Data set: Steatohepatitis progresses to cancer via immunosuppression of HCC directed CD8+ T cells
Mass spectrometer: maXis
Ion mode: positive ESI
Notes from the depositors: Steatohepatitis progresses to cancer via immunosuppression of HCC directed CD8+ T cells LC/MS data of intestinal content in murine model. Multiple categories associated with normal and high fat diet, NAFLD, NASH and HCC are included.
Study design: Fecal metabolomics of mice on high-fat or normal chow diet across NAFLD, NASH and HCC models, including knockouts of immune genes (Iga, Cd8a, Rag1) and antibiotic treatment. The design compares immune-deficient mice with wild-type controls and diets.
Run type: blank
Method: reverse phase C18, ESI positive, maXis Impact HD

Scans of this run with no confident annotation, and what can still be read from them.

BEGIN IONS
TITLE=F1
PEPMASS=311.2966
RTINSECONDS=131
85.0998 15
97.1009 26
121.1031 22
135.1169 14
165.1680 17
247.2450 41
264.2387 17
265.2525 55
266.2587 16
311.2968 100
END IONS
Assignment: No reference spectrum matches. Formula: undetermined. Mass differences fit C2H6O to 265.2525. Fragments with one fitting formula: 97.1009 C7H13+, 85.0998 C6H13+.

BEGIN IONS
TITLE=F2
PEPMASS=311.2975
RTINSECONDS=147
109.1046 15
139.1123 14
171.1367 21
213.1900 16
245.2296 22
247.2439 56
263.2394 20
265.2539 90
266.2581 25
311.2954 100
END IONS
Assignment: Ion formula probably C20H39O2+. This scan alone may not settle the call. Estimated probability 0.82.
Assigned peaks: 311.2954 = C20H39O2+ (precursor); 265.2539 = C18H33O+ (C2H6O lost); 263.2394 = C18H31O+ (C2H8O lost); 247.2439 = C18H31+ (C2H8O2 lost); 171.1367 = C10H19O2+; 139.1123 = C9H15O+

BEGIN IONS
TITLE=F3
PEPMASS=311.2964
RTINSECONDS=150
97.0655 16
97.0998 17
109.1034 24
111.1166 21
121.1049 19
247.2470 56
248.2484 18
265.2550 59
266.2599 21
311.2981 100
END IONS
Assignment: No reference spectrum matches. Formula: undetermined. Mass differences fit C2H6O to 265.2550. Fragments with one fitting formula: 111.1166 C8H15+, 97.0998 C7H13+.

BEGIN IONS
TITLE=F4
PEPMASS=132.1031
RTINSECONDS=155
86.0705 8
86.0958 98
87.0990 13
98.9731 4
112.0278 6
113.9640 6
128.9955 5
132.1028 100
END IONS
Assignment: Tentatively Leucine, CC(C)CC(N)C(=O)O or a related isomer (C6H13NO2, [M+H]+). Estimated probability 0.61.
Assigned peaks: 132.1028 = C6H14NO2+ (precursor); 86.0958 = C5H12N+ (CH2O2 lost)
Structure candidates for C6H13NO2 [M+H]+, most likely first: Leucine, CC(C)CC(N)C(=O)O 0.61; Isoleucine, CCC(C)C(N)C(=O)O 0.07; none of these 0.32

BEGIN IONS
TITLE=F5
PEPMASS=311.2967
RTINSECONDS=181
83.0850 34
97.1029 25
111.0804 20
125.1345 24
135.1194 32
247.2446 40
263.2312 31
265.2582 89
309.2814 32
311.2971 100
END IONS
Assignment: Ion formula probably C20H39O2+.

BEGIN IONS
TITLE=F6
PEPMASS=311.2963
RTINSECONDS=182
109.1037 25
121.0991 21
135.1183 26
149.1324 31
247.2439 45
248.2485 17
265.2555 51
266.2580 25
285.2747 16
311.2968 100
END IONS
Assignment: Ion formula probably C20H39O2+.

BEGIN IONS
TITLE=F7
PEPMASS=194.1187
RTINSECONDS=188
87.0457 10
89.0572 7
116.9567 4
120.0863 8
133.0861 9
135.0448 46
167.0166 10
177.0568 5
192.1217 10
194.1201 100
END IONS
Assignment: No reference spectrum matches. Formula: undetermined. Mass differences fit C3H9N to 135.0448. Fragments with one fitting formula: 87.0457 C4H7O2+.

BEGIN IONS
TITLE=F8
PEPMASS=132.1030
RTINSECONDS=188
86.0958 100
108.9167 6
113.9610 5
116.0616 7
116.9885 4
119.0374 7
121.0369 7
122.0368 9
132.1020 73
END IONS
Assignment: Likely formula C6H13NO2 ([M+H]+, ion C6H14NO2+). Estimated probability 0.78.
Assigned peaks: 132.1020 = C6H14NO2+ (precursor); 86.0958 = C5H12N+ (CH2O2 lost)
Structure candidates for C6H13NO2 [M+H]+, most likely first: Leucine, CC(C)CC(N)C(=O)O 0.13; Isoleucine, CCC(C)C(N)C(=O)O 0.04; none of these 0.83

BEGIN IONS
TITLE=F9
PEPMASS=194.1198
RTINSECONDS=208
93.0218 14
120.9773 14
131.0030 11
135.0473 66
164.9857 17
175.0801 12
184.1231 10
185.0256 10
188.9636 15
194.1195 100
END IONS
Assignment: Ion formula C11H16NO2+; adduct and structure open. This scan alone may not settle the call. Much of the strong signal is not assigned to this ion.

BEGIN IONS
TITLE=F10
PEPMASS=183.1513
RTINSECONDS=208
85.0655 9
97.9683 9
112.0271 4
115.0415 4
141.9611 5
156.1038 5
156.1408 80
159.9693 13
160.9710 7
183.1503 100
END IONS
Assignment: Ion formula probably C10H19N2O+. This scan alone may not settle the call.

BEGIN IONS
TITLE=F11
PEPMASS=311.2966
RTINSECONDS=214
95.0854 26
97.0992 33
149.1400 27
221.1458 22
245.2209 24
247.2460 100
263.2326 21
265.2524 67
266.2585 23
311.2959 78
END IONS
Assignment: Ion formula probably C20H39O2+. Much of the strong signal is not assigned to this ion.

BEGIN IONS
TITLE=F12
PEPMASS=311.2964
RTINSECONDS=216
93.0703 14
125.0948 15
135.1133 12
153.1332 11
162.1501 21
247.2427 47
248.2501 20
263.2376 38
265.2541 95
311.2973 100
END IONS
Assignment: A weak lead: FA 18:1 ethyl ester, C20H38O2, [M+H]+. Estimated probability 0.57.
Assigned peaks: 311.2973 = C20H39O2+ (precursor); 265.2541 = C18H33O+ (C2H6O lost); 263.2376 = C18H31O+ (C2H8O lost); 247.2427 = C18H31+ (C2H8O2 lost); 125.0948 = C8H13O+; 93.0703 = C7H9+

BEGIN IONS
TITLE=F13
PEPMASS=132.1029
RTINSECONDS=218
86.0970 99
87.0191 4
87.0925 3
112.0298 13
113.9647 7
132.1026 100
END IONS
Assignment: Tentatively Leucine, CC(C)CC(N)C(=O)O or a related isomer (C6H13NO2, [M+H]+). Estimated probability 0.64.
Assigned peaks: 132.1026 = C6H14NO2+ (precursor); 86.0970 = C5H12N+ (CH2O2 lost)
Structure candidates for C6H13NO2 [M+H]+, most likely first: Leucine, CC(C)CC(N)C(=O)O 0.64; Isoleucine, CCC(C)C(N)C(=O)O 0.06; none of these 0.30

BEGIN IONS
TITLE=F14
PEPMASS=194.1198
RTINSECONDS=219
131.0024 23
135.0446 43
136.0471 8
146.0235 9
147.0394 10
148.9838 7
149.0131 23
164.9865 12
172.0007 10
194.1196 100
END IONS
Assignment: Ion formula probably C11H16NO2+. This scan alone may not settle the call.

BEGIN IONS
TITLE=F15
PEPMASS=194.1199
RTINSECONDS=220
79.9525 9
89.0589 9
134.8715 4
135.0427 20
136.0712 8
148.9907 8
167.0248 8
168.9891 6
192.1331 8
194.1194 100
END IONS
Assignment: Ion formula probably C11H16NO2+. This scan alone may not settle the call.

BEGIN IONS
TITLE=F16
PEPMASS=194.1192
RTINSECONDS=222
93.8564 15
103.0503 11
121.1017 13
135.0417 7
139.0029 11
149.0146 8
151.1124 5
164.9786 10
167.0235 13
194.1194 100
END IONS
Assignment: Ion formula probably C11H16NO2+. This scan alone may not settle the call.

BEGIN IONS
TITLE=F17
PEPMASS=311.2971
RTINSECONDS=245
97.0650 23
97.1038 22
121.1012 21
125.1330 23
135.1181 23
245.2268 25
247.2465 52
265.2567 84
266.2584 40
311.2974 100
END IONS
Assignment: Ion formula probably C20H39O2+.

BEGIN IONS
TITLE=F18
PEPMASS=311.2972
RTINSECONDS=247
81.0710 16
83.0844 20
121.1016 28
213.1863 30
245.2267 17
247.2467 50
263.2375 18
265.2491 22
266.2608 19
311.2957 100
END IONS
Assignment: Ion formula probably C20H39O2+. This scan alone may not settle the call.

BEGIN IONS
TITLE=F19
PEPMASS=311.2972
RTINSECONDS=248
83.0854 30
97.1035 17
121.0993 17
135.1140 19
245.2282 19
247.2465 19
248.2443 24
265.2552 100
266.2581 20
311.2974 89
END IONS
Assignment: Ion formula probably C20H39O2+. Estimated probability 0.57.
Assigned peaks: 311.2974 = C20H39O2+ (precursor); 265.2552 = C18H33O+ (C2H6O lost); 245.2282 = C18H29+ (C2H10O2 lost); 121.0993 = C9H13+; 83.0854 = C6H11+

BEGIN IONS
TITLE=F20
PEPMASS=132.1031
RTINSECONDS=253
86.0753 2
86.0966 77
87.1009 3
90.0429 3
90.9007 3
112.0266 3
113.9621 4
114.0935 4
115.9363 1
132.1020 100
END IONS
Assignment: Tentatively Leucine, CC(C)CC(N)C(=O)O or a related isomer (C6H13NO2, [M+H]+). Likely class: Carboxylic acids and derivatives. This scan alone may not settle the call. Estimated probability 0.58.
Assigned peaks: 132.1020 = C6H14NO2+ (precursor); 86.0966 = C5H12N+ (CH2O2 lost)
Structure candidates for C6H13NO2 [M+H]+, most likely first: Leucine, CC(C)CC(N)C(=O)O 0.58; Isoleucine, CCC(C)C(N)C(=O)O 0.05; none of these 0.37

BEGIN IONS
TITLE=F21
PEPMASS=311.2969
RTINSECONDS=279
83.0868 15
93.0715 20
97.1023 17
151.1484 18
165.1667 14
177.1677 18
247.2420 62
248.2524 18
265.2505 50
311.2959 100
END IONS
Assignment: Likely formula C20H38O2 ([M+H]+, ion C20H39O2+).

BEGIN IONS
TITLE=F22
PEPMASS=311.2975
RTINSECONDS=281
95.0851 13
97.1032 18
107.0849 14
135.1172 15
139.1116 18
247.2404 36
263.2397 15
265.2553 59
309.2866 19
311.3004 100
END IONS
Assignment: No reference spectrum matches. Formula: undetermined. Mass differences fit C2H6O to 265.2553.

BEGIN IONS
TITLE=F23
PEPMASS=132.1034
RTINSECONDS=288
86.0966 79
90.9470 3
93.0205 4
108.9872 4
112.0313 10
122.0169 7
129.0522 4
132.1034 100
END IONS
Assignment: Likely formula C6H13NO2 ([M+H]+, ion C6H14NO2+). This scan alone may not settle the call. Estimated probability 0.85.
Assigned peaks: 132.1034 = C6H14NO2+ (precursor); 86.0966 = C5H12N+ (CH2O2 lost)
Structure candidates for C6H13NO2 [M+H]+, most likely first: Isoleucine, CCC(C)C(N)C(=O)O 0.23; Leucine, CC(C)CC(N)C(=O)O 0.04; none of these 0.73

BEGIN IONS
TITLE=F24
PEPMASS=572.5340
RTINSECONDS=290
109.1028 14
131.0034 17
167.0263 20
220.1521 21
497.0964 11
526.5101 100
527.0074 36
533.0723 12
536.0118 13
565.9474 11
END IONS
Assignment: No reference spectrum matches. Formula: undetermined. Fragments with one fitting formula: 109.1028 C8H13+.

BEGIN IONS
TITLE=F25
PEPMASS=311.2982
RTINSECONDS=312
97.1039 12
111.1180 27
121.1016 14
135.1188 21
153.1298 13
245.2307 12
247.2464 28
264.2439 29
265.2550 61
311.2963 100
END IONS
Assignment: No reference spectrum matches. Formula: undetermined. Mass differences fit C2H6O to 265.2550. Fragments with one fitting formula: 111.1180 C8H15+.

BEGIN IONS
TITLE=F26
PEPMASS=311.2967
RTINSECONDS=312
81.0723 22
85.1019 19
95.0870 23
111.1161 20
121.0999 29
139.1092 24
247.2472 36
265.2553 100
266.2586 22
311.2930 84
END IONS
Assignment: Likely formula C20H38O2 ([M+H]+, ion C20H39O2+). Estimated probability 0.74.
Assigned peaks: 311.2930 = C20H39O2+ (precursor); 265.2553 = C18H33O+ (C2H6O lost); 121.0999 = C9H13+; 111.1161 = C8H15+; 95.0870 = C7H11+; 85.1019 = C6H13+

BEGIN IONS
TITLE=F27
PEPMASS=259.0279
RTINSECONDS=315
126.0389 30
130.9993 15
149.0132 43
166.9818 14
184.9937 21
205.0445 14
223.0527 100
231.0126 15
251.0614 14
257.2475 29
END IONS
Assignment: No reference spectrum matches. Formula: undetermined. Mass differences fit HCl to 223.0527.

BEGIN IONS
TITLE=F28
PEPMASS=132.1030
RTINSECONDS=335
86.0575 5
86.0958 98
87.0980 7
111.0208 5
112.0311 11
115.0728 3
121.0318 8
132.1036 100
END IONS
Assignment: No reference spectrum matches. Tentative formulas, best first: C6H14NO2+ (40% of fragment height). Fragments with one fitting formula: 86.0958 C5H12N+. Commonly read as 86.0958 (leucine or isoleucine immonium), though other structures fit.

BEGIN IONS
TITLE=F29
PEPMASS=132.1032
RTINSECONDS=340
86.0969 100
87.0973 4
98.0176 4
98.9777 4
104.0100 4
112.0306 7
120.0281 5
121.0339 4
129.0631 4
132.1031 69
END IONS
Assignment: Likely formula C6H13NO2 ([M+H]+, ion C6H14NO2+). Likely class: Carboxylic acids and derivatives. This scan alone may not settle the call. Estimated probability 0.89.
Assigned peaks: 132.1031 = C6H14NO2+ (precursor); 86.0969 = C5H12N+ (CH2O2 lost)
Structure candidates for C6H13NO2 [M+H]+, most likely first: Leucine, CC(C)CC(N)C(=O)O 0.23; none of these 0.77

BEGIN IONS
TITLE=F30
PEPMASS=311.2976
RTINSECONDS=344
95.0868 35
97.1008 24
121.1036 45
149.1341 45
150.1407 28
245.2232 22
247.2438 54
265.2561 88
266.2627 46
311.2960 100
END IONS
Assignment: Ion formula probably C20H39O2+. This scan alone may not settle the call. Much of the strong signal is not assigned to this ion.
